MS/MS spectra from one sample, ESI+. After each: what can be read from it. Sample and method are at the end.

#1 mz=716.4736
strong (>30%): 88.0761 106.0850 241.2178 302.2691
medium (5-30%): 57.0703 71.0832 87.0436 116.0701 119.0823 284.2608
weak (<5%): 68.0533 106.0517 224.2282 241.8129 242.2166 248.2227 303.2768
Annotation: Small ions: 116.0701 C5H10NO2+, 106.0850 C4H12NO2+, 88.0761 C4H10NO+, 87.0436 C4H7O2+, 57.0703 C4H9+. RT 1553 s.

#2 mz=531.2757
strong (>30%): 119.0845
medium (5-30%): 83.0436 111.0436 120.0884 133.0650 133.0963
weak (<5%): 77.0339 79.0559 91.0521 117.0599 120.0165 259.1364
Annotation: Small ions: 133.0963 C5H13N2O2+, 119.0845 C9H11+. RT 1557 s.

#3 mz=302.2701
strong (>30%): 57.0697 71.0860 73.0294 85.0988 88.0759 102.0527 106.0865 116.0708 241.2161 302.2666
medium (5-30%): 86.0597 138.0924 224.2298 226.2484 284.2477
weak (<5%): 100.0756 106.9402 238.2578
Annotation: C17H36NO3+; most likely C17H35NO3 as [M+H]+. No structure assigned. RT 1560 s.
Annotated peaks: 302.2666 C17H36NO3+ precursor; 241.2161 C15H29O2+; 116.0708 C5H10NO2+; 106.0865 C4H12NO2+; 88.0759 C4H10NO+; 86.0597 C4H8NO+; 71.0860 C5H11+; 57.0697 C4H9+
Candidates for C17H35NO3 [M+H]+, with the chance of each: 0.16 CCCCCCCCCCCCCNC(C(=O)O)C(C)O; 0.06 N,N-bis(2-hydroxyethyl)tridecanamide, CCCCCCCCCCCCC(=O)N(CCO)CCO; 0.78 not listed

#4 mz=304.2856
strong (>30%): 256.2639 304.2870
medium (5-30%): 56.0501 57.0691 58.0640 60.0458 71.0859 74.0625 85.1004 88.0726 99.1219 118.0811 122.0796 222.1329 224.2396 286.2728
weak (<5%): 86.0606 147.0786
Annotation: Tentative formulas, best first: C17H38NO3+ 0.75. If right, neutral C17H37NO3, [M+H]+. Assuming C17H38NO3+: main product ions: 286.2728 C17H36NO2+, 256.2639 C16H34NO+, 86.0606 C4H8NO+, 85.1004 C6H13+, 71.0859 C5H11+, 58.0640 C3H8N+, 57.0691 C4H9+, 56.0501 C3H6N+. RT 1562 s.

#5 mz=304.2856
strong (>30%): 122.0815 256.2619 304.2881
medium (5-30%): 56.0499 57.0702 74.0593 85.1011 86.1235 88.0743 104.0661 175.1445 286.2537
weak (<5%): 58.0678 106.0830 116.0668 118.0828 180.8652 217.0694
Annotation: Tentative formulas, best first: C17H38NO3+ 0.55. Assuming C17H38NO3+: fragment formulas: 256.2619 C16H34NO+, 122.0815 C4H12NO3+, 85.1011 C6H13+, 74.0593 C3H8NO+, 57.0702 C4H9+, 56.0499 C3H6N+. RT 1573 s.

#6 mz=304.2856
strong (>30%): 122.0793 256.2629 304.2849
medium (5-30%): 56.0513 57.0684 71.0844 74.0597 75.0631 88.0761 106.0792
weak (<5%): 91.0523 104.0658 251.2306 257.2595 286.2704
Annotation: C17H38NO3+; most likely C17H37NO3 as [M+H]+. No structure assigned. A better scan would help confirm this. RT 1575 s.
Annotated peaks: 304.2849 C17H38NO3+ precursor; 256.2629 C16H34NO+; 88.0761 C4H10NO+; 74.0597 C3H8NO+; 71.0844 C5H11+

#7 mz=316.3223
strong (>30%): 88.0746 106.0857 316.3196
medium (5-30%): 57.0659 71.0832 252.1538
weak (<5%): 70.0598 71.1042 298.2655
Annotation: C19H42NO2+; most likely C19H41NO2 as [M+H]+. No structure assigned. A better scan would help confirm this. RT 1578 s.
Annotated peaks: 316.3196 C19H42NO2+ precursor; 106.0857 C4H12NO2+; 88.0746 C4H10NO+
Candidates, with the chance of each: 0.25 2-[2-hydroxyethyl(pentadecyl)amino]ethanol, CCCCCCCCCCCCCCCN(CCO)CCO as [M+H]+; 0.11 FA 19:0, CCCCCCCCCCCCCCCCCCC(=O)O as [M+NH4]+; 0.09 Methyl stearate, CCCCCCCCCCCCCCCCCC(=O)OC as [M+NH4]+; 0.55 not listed

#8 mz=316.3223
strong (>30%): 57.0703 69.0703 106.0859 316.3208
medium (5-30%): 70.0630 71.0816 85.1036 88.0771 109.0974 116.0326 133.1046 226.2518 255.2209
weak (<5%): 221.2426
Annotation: C19H42NO2+; most likely C19H41NO2 as [M+H]+. No structure assigned. A better scan would help confirm this. RT 1579 s.
Annotated peaks: 316.3208 C19H42NO2+ precursor; 226.2518 C15H32N+; 106.0859 C4H12NO2+; 69.0703 C5H9+; 57.0703 C4H9+
Candidates, with the chance of each: 0.25 2-[2-hydroxyethyl(pentadecyl)amino]ethanol, CCCCCCCCCCCCCCCN(CCO)CCO as [M+H]+; 0.11 FA 19:0, CCCCCCCCCCCCCCCCCCC(=O)O as [M+NH4]+; 0.09 Methyl stearate, CCCCCCCCCCCCCCCCCC(=O)OC as [M+NH4]+; 0.55 not listed

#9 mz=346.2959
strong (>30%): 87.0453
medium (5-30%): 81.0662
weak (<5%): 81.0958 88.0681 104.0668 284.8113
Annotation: Tentative composition C19H40NO4+. A better scan would help confirm this. RT 1584 s.

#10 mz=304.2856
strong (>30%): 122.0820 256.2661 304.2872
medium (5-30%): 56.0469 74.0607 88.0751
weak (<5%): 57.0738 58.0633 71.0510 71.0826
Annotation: Small ions: 88.0751 C4H10NO+, 74.0607 C3H8NO+. RT 1586 s.

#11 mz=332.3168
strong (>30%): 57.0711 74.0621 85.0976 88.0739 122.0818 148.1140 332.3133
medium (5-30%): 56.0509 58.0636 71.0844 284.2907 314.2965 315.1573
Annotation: Tentative composition C19H42NO3+. The call may need more than this one scan. RT 1587 s.

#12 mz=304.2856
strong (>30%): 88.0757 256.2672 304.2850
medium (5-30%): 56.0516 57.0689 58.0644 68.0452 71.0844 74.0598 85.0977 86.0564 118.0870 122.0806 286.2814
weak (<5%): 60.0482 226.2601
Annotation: Tentative composition C17H38NO3+. A better scan would help confirm this. RT 1588 s.
Annotated peaks: 304.2850 C17H38NO3+ precursor; 122.0806 C4H12NO3+; 88.0757 C4H10NO+; 74.0598 C3H8NO+; 71.0844 C5H11+; 58.0644 C3H8N+; 57.0689 C4H9+

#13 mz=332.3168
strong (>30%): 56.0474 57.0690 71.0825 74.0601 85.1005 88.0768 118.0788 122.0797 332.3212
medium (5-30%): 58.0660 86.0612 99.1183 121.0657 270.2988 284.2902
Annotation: Small ions: 85.1005 C6H13+, 74.0601 C3H8NO+, 58.0660 C3H8N+, 57.0690 C4H9+. RT 1588 s.

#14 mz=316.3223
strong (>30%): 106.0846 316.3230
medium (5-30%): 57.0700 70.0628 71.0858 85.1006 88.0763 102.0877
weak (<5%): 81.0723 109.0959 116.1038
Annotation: Small ions: 88.0763 C4H10NO+, 85.1006 C6H13+, 71.0858 C5H11+, 57.0700 C4H9+. RT 1590 s.

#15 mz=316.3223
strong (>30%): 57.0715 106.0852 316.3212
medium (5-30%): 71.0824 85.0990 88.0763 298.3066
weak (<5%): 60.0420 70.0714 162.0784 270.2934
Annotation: Tentative composition C19H42NO2+. A better scan would help confirm this. RT 1592 s.

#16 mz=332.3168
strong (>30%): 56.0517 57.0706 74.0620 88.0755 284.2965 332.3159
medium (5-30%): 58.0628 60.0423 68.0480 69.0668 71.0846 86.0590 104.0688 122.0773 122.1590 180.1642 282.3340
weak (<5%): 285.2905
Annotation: Tentative composition C19H42NO3+. A better scan would help confirm this. RT 1599 s.

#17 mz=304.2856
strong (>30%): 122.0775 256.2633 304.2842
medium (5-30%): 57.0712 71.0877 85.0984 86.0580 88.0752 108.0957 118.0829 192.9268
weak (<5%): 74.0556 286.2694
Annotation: Tentative composition C17H38NO3+. The call may need more than this one scan. RT 1600 s.

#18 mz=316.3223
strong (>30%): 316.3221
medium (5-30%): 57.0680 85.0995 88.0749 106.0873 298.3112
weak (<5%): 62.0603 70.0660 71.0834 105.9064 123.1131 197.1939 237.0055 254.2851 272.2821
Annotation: Tentative composition C19H42NO2+. A better scan would help confirm this. RT 1603 s.

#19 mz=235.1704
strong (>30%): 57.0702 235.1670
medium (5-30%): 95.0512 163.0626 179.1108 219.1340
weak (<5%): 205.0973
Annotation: C15H23O2+; most likely C15H22O2 as [M+H]+. No structure assigned. A better scan would help confirm this. RT 1603 s.
Annotated peaks: 235.1670 C15H23O2+ precursor; 57.0702 C4H9+
Candidates for C15H22O2 [M+H]+, with the chance of each: 0.32 3,5-Ditert-butyl-4-hydroxybenzaldehyde, CC(C)(C)c1cc(C=O)cc(C(C)(C)C)c1O; 0.03 3,5-Di-tert-butylsalicylaldehyde, CC(C)(C)c1cc(C=O)c(O)c(C(C)(C)C)c1; 0.65 not listed

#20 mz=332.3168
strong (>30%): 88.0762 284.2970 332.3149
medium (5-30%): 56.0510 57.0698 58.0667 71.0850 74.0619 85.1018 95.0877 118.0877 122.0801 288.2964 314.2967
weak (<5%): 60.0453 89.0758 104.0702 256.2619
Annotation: Tentative composition C19H42NO3+. A better scan would help confirm this. RT 1611 s.

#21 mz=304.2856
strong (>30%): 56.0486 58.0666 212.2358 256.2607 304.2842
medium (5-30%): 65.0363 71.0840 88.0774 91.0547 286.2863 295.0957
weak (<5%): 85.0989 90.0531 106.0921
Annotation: Tentative composition C17H38NO3+. A better scan would help confirm this. RT 1614 s.

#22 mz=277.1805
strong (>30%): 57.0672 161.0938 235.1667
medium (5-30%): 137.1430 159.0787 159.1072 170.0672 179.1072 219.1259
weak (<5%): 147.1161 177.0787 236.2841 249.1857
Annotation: Composition C17H25O3+; not identified further. A better scan would help confirm this. Some main peaks are unassigned, so the spectrum may be mixed. RT 1619 s.

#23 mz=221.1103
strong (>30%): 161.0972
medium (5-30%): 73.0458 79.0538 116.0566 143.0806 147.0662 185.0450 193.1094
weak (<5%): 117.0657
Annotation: Small ions: 143.0806 C6H11N2O2+, 79.0538 C6H7+. RT 1620 s.

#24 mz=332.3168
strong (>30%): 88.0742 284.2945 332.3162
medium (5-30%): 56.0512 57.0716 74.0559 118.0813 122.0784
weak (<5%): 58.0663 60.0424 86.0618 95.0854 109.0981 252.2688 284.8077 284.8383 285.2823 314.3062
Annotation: Composition C19H42NO3+; not identified further. A better scan would help confirm this. RT 1626 s.
Annotated peaks: 332.3162 C19H42NO3+ precursor; 284.2945 C18H38NO+

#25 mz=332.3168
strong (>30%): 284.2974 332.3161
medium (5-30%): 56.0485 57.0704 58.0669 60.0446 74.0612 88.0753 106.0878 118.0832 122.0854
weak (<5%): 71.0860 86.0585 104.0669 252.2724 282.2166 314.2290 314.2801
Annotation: Composition C19H42NO3+; not identified further. A better scan would help confirm this. RT 1627 s.

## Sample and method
Acquired on: 6530A Q-TOF LC/MS
Study design: Untargeted metabolomics of Vibrio cholerae grown as planktonic cells or biofilm and exposed to a sublethal dose of silver nanoparticles or left unexposed. The design has four groups (growth mode by AgNP exposure) to test whether the metabolic response depends on growth mode.
This injection: run type: pooled QC
Title: Vibrio cholerae in planktonic and biofilm growth modes exposed to Ag nanoparticles
MassIVE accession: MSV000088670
